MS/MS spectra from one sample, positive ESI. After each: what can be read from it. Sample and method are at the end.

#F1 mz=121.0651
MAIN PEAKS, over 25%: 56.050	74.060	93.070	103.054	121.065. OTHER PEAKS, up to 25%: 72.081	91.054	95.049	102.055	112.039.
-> The ion is C8H9O+. Observed at 19 s.

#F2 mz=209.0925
MAIN PEAKS, over 25%: 70.065 [C4H8N+]	84.081 [C5H10N+]	87.044 [C4H7O2+]	121.065 [C8H9O+ loss of C2H4N2O2]	181.097 [C9H13N2O2+ loss of CO]	187.917	209.092 [precursor]. OTHER PEAKS, up to 25%: 84.045 [C4H6NO+]	151.039 [C8H7O3+ loss of C2H6N2]	182.081 [C9H12NO3+ loss of HCN].
-> Likely Allobarbital, C=CCC1(CC=C)C(=O)NC(=O)NC1=O (C10H12N2O3, [M+H]+). Observed at 28 s.
Candidates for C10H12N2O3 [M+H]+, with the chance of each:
- Allobarbital, C=CCC1(CC=C)C(=O)NC(=O)NC1=O, p=0.78
- 1,7-diazatricyclo[7.3.0.03,7]dodecane-2,6,8-trione, O=C1C2CCC(=O)N2C(=O)C2CCCN12, p=0.06
- N'-[2-(4-hydroxyphenyl)ethyl]oxamide, NC(=O)C(=O)NCCc1ccc(O)cc1, p=0.03
- none of these, p=0.13

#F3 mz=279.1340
MAIN PEAKS, over 25%: 70.029 [C3H4NO+]	84.081 [C5H10N+]	107.049 [C7H7O+]	120.081 [C8H10N+]	132.066 [C5H10NO3+]	233.092 [C12H13N2O3+ loss of C2H6O]. OTHER PEAKS, up to 25%: 99.055 [C4H7N2O+]	135.044 [C8H7O2+]	261.087	279.134 [precursor].
-> [M+H]+ of C14H18N2O4; a weak lead is tyrosyl-proline, NC(Cc1ccc(O)cc1)C(=O)N1CCCC1C(=O)O or something close to it. Class: Carboxylic acids and derivatives. A better scan would help confirm this. Observed at 34 s.
Candidates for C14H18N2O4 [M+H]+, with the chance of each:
- tyrosyl-proline, NC(Cc1ccc(O)cc1)C(=O)N1CCCC1C(=O)O, p=0.31
- none of these, p=0.69

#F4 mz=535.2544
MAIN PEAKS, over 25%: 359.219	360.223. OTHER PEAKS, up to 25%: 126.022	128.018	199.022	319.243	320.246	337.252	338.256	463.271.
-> No confident formula. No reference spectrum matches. Observed at 218 s.

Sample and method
Species: Mus musculus
MS platform: Q Exactive
Material: feces
Treatment: mono-colonized with Enterococcus faecium
Project: Mono-Colonized GF Reporter Mice
